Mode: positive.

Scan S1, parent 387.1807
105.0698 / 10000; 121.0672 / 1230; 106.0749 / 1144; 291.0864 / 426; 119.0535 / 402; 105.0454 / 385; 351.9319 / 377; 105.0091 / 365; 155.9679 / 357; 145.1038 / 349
Best ion formula, uncertain: C22H27O6+. Another ion of the same compound would help confirm this. tR 290 s.
Fragment ions: 105.0698: C8H9+ | 291.0864: C15H15O6+ loss of C7H12

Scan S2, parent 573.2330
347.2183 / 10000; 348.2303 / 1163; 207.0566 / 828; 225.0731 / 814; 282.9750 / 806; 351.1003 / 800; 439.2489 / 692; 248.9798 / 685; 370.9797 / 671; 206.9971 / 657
A weak lead: SQMG 16:3, C25H42O11S, [M+Na]+. Another ion of the same compound would help confirm this. tR 294 s.
Fragment ions: 282.9750: C7H7O10S+ | 347.2183: C19H32NaO4+ | 348.2303: C21H32O4+•

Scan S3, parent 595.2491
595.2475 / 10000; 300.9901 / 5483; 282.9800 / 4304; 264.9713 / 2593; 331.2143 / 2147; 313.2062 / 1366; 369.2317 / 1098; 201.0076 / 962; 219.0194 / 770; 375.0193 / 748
Candidate ion formulas, none certain: C32H37ClFN4O4+, score 0.10. tR 404 s.

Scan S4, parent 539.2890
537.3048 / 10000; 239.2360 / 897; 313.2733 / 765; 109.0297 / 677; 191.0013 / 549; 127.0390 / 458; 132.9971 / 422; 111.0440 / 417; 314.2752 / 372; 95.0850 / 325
Best ion formula, uncertain: C25H47O10S+. Another ion of the same compound would help confirm this. Some main peaks are unassigned, so the spectrum may be mixed. tR 405 s.

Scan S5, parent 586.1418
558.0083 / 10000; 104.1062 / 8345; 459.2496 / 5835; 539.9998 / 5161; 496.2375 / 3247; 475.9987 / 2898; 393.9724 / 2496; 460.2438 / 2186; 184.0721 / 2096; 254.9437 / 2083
By mass alone: 104.1062 C5H14NO+. Possible markers: 104.1062 (choline). tR 426 s.

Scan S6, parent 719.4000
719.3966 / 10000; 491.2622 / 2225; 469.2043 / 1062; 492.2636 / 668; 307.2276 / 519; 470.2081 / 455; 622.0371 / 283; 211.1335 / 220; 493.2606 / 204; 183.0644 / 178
Unassigned. tR 437 s.

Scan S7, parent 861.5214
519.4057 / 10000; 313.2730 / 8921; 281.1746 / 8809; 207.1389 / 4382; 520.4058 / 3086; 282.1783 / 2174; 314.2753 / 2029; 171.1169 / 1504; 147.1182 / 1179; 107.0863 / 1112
By mass alone: 171.1169 C13H15+, 107.0863 C8H11+. tR 632 s.

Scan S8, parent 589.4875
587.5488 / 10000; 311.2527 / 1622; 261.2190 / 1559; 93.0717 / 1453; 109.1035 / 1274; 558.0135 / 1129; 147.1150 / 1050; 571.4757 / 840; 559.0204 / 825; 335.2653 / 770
Best ion formula, uncertain: C37H65O5+. This scan alone may not settle the call. Some main peaks are unassigned, so the spectrum may be mixed. tR 909 s.

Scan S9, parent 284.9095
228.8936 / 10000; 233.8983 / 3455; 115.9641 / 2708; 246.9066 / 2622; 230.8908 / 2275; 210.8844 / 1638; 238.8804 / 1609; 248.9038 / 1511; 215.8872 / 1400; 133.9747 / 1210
Reads as inorganic or metal-containing ion. tR 980 s.

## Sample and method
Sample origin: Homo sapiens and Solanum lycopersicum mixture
Mass spectrometer: maXis
Run details: serum percent: 50; extract: 70/30 methanol/water, SPE Oasis HLB; material: mixture of human serum (NIST SRM 1950), human fecal extracts and tomato seedling extract
Data set: Gradient benchmark dataset for ordination methods (q-TOF data only)
Keywords: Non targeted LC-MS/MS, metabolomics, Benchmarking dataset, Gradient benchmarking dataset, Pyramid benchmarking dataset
